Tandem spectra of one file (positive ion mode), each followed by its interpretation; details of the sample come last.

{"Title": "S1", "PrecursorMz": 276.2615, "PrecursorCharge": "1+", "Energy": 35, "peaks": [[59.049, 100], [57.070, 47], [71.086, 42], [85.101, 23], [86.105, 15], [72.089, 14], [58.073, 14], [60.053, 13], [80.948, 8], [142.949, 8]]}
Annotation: Ion C16H35O3+, likely [M+H]+ of C16H34O3; structure open. What was isolated is the M+1 isotope of that ion. Retention time: 5.3 min.

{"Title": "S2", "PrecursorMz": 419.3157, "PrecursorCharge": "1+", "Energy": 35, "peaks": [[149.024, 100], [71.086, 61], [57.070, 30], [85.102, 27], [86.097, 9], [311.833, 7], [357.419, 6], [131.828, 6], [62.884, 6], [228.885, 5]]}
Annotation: Candidate ion formulas, none certain: C26H43O4+ (score 0.85, explains 57%). If right, neutral C26H42O4, [M+H]+. Assuming C26H43O4+: fragments: 149.024 C8H5O3+, 85.102 C6H13+, 71.086 C5H11+, 57.070 C4H9+. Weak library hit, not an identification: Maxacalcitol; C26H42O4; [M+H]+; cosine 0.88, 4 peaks. Retention time: 5.3 min.

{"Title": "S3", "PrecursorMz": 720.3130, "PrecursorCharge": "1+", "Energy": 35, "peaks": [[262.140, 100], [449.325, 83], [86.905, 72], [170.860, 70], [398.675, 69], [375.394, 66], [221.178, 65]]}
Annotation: Best ion formula, uncertain: C29H47N6O15+. What was isolated is the M+1 isotope of that ion. Retention time: 5.3 min.

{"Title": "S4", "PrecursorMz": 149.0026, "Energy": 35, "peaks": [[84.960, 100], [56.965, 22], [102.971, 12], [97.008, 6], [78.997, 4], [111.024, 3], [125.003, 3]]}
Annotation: Likely calcium adduct ion: CaC5H5N2O+. Retention time: 5.3 min.

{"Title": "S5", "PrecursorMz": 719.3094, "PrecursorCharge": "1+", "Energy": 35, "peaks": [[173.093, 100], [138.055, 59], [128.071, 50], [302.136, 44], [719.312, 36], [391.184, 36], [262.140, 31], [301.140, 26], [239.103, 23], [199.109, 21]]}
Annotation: Ion C29H47N6O15+, likely [M+H]+ of C29H46N6O15; structure open. Class: Carboxylic acids and derivatives. Retention time: 5.3 min.
Assigned peaks: 128.071 = C6H10NO2+; 138.055 = C7H8NO2+; 173.093 = C7H13N2O3+; 199.109 = C9H15N2O3+; 239.103 = C11H15N2O4+; 262.140 = C10H20N3O5+; 301.140 = C13H21N2O6+; 302.136 = C12H20N3O6+; 719.312 = C29H47N6O15+ (precursor)
Chance of each structure: CC(=O)NC1C(O)OC(CO)C(O)C1OC(C)C(=O)NC(C)C(=O)NC(CCC(=O)NC(CCCC(N)C(=O)O)C(=O)NC(C)C(=O)O)C(=O)O as [M+H-H2O]+ 6%; CC(=O)NC1C2OCC(O2)C(O)C1OC(C)C(=O)NC(C)C(=O)NC(CCC(=O)NC(CCCC(N)C(=O)O)C(=O)NC(C)C(=O)O)C(=O)O as [M+H]+ (in silico) 6%; CC(=O)NC1C2OCC(O2)C(O)C1OC(C)C(=O)NC(C)C(=O)NC(CCC(=O)O)C(=O)NC(CCCC(N)C(=O)O)C(=O)NC(C)C(=O)O as [M+H]+ 3%; not listed 85%

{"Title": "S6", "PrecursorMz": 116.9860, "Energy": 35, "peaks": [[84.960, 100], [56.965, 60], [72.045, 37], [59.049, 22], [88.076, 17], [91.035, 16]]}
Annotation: Reads as inorganic or metal-containing ion. This scan alone may not settle the call. Retention time: 5.3 min.

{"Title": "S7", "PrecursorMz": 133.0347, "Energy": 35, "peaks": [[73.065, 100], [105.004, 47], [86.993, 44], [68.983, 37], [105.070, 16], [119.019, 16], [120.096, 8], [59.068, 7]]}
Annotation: Likely magnesium adduct ion: MgC3H9O4+. The spectrum may be mixed. Retention time: 5.3 min.

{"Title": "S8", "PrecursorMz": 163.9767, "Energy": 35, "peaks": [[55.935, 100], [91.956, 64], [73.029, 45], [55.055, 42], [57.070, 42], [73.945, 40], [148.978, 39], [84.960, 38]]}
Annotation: Reads as inorganic or metal-containing ion. Retention time: 5.3 min.

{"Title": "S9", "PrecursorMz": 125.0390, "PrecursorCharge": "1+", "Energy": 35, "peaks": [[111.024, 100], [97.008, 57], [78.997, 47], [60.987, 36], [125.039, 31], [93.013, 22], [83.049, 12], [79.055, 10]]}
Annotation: Likely aluminium adduct ion: AlC2H10O4+. Retention time: 5.3 min.

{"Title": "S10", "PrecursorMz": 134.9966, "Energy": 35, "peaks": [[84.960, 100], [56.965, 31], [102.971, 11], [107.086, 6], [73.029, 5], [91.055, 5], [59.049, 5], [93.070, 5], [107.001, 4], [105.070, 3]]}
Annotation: Likely calcium adduct ion: CaC2H7O4+. The spectrum may be mixed. Retention time: 5.3 min.

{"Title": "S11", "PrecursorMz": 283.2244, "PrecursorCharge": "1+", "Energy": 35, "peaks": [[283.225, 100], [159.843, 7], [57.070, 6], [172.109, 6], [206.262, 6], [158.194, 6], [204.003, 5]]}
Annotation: Ion formula C15H32NaO3+; adduct and structure open. This ion alone may not settle the call. Retention time: 5.3 min.

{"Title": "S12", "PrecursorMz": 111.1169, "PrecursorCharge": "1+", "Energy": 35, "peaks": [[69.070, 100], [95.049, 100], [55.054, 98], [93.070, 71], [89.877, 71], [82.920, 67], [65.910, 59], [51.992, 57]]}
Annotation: Ion formula C8H15+; adduct and structure open. Some main peaks are unassigned, so the spectrum may be mixed. Retention time: 5.3 min.

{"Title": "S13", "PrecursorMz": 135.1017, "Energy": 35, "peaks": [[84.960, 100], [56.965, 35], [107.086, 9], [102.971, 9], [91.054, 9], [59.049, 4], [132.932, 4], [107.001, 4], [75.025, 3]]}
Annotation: Best ion formula, uncertain: C6H15O3+. Some main peaks are unassigned, so the spectrum may be mixed. The spectrum may be mixed. Retention time: 5.3 min.

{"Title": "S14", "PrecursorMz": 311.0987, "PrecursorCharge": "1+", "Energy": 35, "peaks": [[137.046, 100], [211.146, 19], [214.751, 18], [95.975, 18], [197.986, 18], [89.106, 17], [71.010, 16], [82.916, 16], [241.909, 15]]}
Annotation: Ion formula C12H15N4O6+; adduct and structure open. This scan alone may not settle the call. Some main peaks are unassigned, so the spectrum may be mixed. Retention time: 5.3 min.

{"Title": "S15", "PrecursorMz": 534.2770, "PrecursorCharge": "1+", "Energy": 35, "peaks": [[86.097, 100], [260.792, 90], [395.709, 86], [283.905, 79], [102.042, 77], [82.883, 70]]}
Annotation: Ion formula C22H40N5O10+; adduct and structure open. This scan alone may not settle the call. Some main peaks are unassigned, so the spectrum may be mixed. Retention time: 5.3 min.

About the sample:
Sample origin: Vibrio cholerae
Acquired on: Thermo Fusion Orbitrap
Run details: material: bacterial cells; strain: N16961 background; method: rp pos; sample source: Bacterial origin; factor: mutanat
Title: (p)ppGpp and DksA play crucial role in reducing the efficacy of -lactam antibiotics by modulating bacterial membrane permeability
